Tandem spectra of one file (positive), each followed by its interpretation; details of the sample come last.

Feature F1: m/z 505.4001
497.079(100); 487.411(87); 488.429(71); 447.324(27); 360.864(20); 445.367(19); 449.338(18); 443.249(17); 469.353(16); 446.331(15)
Tentative composition C30H53N2O4+. A better scan would help confirm this. Elutes at 1083 s.

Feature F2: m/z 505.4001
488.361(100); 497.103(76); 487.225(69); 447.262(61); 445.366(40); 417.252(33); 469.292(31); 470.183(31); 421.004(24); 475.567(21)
Tentative composition C30H53N2O4+. Elutes at 1101 s.

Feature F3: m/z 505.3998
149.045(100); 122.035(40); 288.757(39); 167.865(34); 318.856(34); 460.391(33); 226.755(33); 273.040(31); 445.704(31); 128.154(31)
Tentative composition C30H53N2O4+. A better scan would help confirm this. Elutes at 1111 s.

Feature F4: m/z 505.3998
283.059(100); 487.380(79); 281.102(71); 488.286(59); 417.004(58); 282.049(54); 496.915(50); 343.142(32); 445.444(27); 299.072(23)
Tentative composition C30H53N2O4+. A better scan would help confirm this. Elutes at 1111 s.

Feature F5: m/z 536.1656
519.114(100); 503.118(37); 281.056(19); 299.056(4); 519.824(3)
Reads as siloxane background ion. A better scan would help confirm this. (p = 0.93). Elutes at 1114 s.

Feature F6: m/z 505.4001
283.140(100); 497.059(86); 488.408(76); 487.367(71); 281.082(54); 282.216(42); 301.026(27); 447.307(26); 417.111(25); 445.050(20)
Tentative composition C30H53N2O4+. A better scan would help confirm this. Much of the strong signal is not assigned to this ion. Elutes at 1121 s.

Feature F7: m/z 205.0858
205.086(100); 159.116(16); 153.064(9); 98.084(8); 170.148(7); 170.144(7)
Tentative composition C12H13O3+. A better scan would help confirm this. Elutes at 1122 s.

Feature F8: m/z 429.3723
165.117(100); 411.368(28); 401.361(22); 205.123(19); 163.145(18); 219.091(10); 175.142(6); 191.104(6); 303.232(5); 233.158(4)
Composition C29H49O2+; not identified further. A better scan would help confirm this. Much of the strong signal is not assigned to this ion. Elutes at 1129 s.

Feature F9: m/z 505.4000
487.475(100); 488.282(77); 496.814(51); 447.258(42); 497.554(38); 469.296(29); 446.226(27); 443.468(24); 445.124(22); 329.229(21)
Tentative composition C30H53N2O4+. A better scan would help confirm this. Much of the strong signal is not assigned to this ion. Elutes at 1131 s.

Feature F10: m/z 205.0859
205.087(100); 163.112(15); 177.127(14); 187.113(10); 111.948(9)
Tentative composition C12H13O3+. Elutes at 1137 s.

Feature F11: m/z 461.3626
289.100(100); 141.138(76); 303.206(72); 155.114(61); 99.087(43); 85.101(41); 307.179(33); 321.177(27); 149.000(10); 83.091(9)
Tentative composition C29H49O4+. A better scan would help confirm this. Much of the strong signal is not assigned to this ion. Elutes at 1138 s.

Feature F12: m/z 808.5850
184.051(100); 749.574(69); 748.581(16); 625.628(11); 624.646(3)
Composition C46H83NO8P+; not identified further. A better scan would help confirm this. Elutes at 1145 s.

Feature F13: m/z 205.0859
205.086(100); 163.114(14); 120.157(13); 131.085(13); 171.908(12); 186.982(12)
Tentative composition C12H13O3+. A better scan would help confirm this. Elutes at 1147 s.

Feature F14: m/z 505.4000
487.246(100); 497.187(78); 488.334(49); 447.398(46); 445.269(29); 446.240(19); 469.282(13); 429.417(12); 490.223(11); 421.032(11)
Tentative composition C30H53N2O4+. A better scan would help confirm this. Elutes at 1151 s.

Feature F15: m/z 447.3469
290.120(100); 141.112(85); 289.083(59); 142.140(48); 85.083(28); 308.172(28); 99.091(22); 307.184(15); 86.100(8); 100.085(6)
Tentative composition C28H47O4+. A better scan would help confirm this. Much of the strong signal is not assigned to this ion. Elutes at 1151 s.

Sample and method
MS platform: LTQ Velos ETD
Run type: pooled QC
Method: LC-MS/MS lipidomics, positive mode
Dataset: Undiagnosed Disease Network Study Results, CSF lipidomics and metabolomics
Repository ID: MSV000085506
